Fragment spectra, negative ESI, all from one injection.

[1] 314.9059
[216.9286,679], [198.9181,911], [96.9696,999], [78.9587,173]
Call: Likely inorganic or metal-containing ion.

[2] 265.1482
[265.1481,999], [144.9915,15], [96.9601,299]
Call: Tentative composition C12H25O4S-. Class: Organic sulfuric acids and derivatives.
Ranked candidates for C12H26O4S [M-H]-: 0.30 Dodecyl sulfate, CCCCCCCCCCCCOS(=O)(=O)O; 0.70 not listed
Peaks: m/z 96.9601 HO4S-; m/z 265.1481 C12H25O4S- (precursor)

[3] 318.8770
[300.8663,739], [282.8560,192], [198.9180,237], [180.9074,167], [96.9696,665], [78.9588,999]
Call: Likely inorganic or metal-containing ion.

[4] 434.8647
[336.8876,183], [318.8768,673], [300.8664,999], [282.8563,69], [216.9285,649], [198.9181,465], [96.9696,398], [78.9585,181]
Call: Likely inorganic or metal-containing ion.

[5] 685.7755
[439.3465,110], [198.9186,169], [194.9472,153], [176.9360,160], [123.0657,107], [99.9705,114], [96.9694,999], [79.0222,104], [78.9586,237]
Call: Likely inorganic or metal-containing ion.

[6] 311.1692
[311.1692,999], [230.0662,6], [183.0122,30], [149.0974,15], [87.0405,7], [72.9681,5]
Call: C17H27O3S-; most likely C17H28O3S as [M-H]-. No structure assigned. Class: Benzene and substituted derivatives.
Ranked candidates for C17H28O3S [M-H]-: 0.11 4-undecan-3-ylbenzenesulfonic acid, CCCCCCCCC(CC)c1ccc(S(=O)(=O)O)cc1; 0.05 4-undecylbenzenesulfonic acid, CCCCCCCCCCCc1ccc(S(=O)(=O)O)cc1; 0.05 C11-LAS, CCCCCCC(CCCC)c1ccc(S(=O)(=O)O)cc1; 0.79 not listed
Peaks: m/z 149.0974 C10H13O-; m/z 183.0122 C8H7O3S-; m/z 311.1692 C17H27O3S- (precursor)

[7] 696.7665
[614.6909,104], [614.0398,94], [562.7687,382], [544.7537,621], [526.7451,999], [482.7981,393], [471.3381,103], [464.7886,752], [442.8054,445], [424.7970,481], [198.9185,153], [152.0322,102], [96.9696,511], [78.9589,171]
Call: Likely inorganic or metal-containing ion.

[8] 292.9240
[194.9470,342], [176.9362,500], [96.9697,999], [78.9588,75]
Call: Likely inorganic or metal-containing ion.

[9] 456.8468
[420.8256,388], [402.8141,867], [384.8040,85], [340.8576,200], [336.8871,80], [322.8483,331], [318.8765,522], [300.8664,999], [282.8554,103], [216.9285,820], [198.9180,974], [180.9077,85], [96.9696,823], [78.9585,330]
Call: Likely inorganic or metal-containing ion.

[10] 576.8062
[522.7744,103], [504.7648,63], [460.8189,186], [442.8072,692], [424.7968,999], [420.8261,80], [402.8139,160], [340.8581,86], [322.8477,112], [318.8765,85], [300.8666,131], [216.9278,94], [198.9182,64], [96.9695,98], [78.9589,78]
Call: Likely inorganic or metal-containing ion.

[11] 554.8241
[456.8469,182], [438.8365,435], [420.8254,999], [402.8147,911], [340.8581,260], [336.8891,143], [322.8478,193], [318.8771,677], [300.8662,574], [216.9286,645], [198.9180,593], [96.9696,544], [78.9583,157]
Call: Likely inorganic or metal-containing ion.

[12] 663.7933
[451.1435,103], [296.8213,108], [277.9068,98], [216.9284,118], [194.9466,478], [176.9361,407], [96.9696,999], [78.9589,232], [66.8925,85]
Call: Likely inorganic or metal-containing ion.

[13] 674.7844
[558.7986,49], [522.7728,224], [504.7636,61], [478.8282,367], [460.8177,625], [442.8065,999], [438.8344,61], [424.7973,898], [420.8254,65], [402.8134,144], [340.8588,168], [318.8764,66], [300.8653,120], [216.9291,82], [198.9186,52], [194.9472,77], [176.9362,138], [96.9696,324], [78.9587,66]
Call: Likely inorganic or metal-containing ion.

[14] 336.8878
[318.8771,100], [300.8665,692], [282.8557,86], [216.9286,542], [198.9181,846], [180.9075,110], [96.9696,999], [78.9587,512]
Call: Likely inorganic or metal-containing ion.

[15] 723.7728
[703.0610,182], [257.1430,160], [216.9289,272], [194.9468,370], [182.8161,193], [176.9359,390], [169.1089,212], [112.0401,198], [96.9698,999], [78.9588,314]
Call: No formula scored well. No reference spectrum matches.

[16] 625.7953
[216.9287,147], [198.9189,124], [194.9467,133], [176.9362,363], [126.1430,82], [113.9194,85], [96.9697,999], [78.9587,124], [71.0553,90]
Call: Likely inorganic or metal-containing ion.

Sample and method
Source: Homo sapiens
Instrument: Thermo Q Exactive Orbitrap
Sample: strain: LNCaP AI; extract: butanol-methanol (1:1); method: negative polarity, reversed-phase C18; material: LNCaP AI cells; chromatography: Reversed phase; Acquity CSH C18 (100 x 2.1mm, 1.7um)
Title: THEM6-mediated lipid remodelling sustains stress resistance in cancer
